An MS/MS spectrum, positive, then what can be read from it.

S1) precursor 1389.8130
184.0708(68)
325.1076(74) C19H17O5+
348.1719(98)
363.0410(73)
366.1395(716) C14H24NO10+
367.1391(95) C18H23O8+
369.3361(64) C23H45O3+
381.3082(86) C22H41N2O3+
431.1225(63) C24H19N2O6+
512.1957(999) C20H34NO14+
513.1989(317)
514.2136(224)
520.5109(63)
521.5513(74)
528.1928(115)
530.2029(75)
609.3837(69)
829.6816(68)
Assignment: Best ion formula, uncertain: C66H121N2O28+. Retention time: 8.4 min.
Ranked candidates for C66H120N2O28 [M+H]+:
  Fuc-GA1 t18:0/16:1, CCCCCCC=CCCCCCCCC(=O)NC(COC1OC(CO)C(OC2OC(CO)C(OC3OC(CO)C(O)C(OC4OC(CO)C(O)C(O)C4OC4OC(C)C(O)C(O)C4O)C3NC(C)=O)C(O)C2O)C(O)C1O)C(O)C(O)CCCCCCCCCCCCCC (11%)
  GalGb4Cer d18:1/16:0, CCCCCCCCCCCCCC=CC(O)C(COC1OC(CO)C(OC2OC(CO)C(OC3OC(CO)C(O)C(OC4OC(CO)C(O)C(OC5OC(CO)C(O)C(O)C5O)C4NC(C)=O)C3O)C(O)C2O)C(O)C1O)NC(=O)CCCCCCCCCCCCCCC (9%)
  Gal-iGb4Cer d18:1/16:0, CCCCCCCCCCCCCC=CC(O)C(COC1OC(CO)C(OC2OC(CO)C(O)C(OC3OC(CO)C(O)C(OC4OC(CO)C(O)C(OC5OC(CO)C(O)C(O)C5O)C4NC(C)=O)C3O)C2O)C(O)C1O)NC(=O)CCCCCCCCCCCCCCC (5%)
  CCCCCCCCCCCCCC=CC(O)C(COC1OC(CO)C(OC2OC(CO)C(O)C(OC3OC(CO)C(OC4OC(CO)C(O)C(OC5OC(CO)C(O)C(O)C5O)C4O)C(O)C3NC(C)=O)C2O)C(O)C1O)NC(=O)CCCCCCCCCCCCCCC (5%)
  something else (70%)

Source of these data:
Species named by the depositors: Pseudomonas aeruginosa group
MS platform: maXis
Material: sputum culture in artificial CF medium
Health: cystic fibrosis
Setting: pH 5.5
Data set: WinCF pH Experiments
